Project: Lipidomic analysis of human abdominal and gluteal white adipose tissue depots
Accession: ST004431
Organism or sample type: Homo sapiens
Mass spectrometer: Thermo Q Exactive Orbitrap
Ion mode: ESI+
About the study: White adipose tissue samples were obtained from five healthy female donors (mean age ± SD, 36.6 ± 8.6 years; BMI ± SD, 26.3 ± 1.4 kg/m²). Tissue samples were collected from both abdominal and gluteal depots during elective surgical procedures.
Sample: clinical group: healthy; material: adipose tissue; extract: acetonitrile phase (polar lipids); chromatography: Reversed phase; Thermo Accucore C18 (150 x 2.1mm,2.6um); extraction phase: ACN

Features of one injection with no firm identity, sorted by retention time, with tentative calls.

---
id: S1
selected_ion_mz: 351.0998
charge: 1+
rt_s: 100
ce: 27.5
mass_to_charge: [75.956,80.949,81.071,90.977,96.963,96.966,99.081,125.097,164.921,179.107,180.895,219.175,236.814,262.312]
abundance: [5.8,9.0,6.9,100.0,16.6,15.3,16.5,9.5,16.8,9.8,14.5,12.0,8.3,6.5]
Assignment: The ion is C19H20KO4+. Another ion of the same compound would help confirm this. Much of the strong signal is not assigned to this ion.

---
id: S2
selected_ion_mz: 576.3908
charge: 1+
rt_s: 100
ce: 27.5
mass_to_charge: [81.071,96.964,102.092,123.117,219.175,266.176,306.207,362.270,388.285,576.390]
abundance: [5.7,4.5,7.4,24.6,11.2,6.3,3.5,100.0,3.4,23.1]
assignment: ["C6H9+",null,"C5H12NO+","C9H15+","C15H23O+","C15H24NO3+",null,"C22H36NO3+",null,"C33H54NO7+ precursor"]
Assignment: Ion formula probably C33H54NO7+. Likely class: Benzene and substituted derivatives.

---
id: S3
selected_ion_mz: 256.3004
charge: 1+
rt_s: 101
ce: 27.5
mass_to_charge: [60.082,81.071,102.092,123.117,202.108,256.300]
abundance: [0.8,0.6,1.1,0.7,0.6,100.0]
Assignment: The ion is C17H38N+.
